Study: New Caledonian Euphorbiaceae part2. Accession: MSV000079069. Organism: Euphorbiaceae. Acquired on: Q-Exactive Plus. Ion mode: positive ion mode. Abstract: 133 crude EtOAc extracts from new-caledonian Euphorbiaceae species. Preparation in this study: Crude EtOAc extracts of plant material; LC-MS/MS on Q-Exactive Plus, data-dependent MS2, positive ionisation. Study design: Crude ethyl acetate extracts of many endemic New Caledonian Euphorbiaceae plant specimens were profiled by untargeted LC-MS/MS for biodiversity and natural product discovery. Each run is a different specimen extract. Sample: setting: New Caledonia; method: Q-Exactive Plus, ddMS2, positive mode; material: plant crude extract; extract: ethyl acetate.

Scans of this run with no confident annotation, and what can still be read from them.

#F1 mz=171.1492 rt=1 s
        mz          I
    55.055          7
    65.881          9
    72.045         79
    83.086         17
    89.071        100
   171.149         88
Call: Fragments with one fitting formula: 89.071 C3H9N2O+, 83.086 C6H11+, 72.045 C3H6NO+.

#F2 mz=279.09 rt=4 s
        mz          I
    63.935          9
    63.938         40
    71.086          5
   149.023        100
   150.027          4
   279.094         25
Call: Fragments with one fitting formula: 71.086 C5H11+.

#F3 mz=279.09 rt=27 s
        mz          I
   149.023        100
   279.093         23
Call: No confident match or formula.

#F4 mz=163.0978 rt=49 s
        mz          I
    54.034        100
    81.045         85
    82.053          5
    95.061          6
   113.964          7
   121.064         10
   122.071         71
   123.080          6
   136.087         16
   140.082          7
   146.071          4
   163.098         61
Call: Fragments with one fitting formula: 136.087 C7H10N3+, 123.080 C8H11O+, 122.071 C6H8N3+, 95.061 C5H7N2+, 81.045 C4H5N2+.

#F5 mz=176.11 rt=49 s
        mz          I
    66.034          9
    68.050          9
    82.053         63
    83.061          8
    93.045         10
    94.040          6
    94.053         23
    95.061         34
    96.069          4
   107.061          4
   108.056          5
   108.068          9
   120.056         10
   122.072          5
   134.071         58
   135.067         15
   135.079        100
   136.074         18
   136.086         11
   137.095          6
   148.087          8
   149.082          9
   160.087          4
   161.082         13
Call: No annotation.

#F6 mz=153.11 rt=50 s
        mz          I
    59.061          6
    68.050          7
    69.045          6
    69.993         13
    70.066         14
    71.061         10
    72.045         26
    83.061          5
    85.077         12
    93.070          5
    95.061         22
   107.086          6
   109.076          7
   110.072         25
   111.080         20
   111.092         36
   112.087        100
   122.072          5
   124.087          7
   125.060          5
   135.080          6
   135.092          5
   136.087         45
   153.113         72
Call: Fragments with one fitting formula: 85.077 C4H9N2+, 71.061 C3H7N2+, 70.066 C4H8N+, 59.061 C2H7N2+.

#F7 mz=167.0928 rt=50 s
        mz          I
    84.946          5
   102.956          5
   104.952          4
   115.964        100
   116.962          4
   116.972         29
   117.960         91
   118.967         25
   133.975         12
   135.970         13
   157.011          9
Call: Reads as inorganic or metal-containing ion.

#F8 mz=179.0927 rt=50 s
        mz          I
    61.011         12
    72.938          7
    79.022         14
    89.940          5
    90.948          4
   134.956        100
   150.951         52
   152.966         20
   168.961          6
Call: Reads as inorganic or metal-containing ion.

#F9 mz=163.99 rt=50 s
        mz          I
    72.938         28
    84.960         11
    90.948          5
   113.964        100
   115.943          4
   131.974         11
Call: Reads as inorganic or metal-containing ion.

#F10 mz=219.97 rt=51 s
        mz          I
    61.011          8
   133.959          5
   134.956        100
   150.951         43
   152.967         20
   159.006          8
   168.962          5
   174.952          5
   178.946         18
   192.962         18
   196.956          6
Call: Reads as inorganic or metal-containing ion.

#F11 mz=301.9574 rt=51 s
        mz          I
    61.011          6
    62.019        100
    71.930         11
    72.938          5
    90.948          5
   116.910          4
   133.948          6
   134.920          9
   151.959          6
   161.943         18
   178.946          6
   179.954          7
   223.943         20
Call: Reads as inorganic or metal-containing ion.

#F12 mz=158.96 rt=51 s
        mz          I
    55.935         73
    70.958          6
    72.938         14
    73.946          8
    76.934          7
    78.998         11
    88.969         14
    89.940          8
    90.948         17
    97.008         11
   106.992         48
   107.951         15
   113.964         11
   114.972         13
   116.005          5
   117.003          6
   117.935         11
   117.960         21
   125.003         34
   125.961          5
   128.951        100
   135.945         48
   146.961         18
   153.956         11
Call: Reads as inorganic or metal-containing ion.

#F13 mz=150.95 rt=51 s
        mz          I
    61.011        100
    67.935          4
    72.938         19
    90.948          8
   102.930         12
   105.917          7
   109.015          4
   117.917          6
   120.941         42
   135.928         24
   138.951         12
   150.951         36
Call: Reads as inorganic or metal-containing ion.

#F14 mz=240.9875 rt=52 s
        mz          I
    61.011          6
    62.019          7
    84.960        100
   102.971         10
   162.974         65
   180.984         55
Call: Reads as inorganic or metal-containing ion. A better scan would help confirm this.

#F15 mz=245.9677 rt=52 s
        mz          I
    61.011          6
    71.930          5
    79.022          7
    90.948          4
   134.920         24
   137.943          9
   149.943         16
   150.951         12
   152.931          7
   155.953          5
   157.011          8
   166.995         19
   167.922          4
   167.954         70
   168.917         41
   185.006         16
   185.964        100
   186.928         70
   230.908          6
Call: Reads as inorganic or metal-containing ion.

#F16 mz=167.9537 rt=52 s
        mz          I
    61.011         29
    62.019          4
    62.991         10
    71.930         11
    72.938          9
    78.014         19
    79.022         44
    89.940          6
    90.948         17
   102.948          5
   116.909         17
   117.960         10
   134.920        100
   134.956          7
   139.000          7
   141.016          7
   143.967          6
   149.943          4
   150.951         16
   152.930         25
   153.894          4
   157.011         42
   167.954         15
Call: Likely iron adduct ion: FeC2H8O3S+.
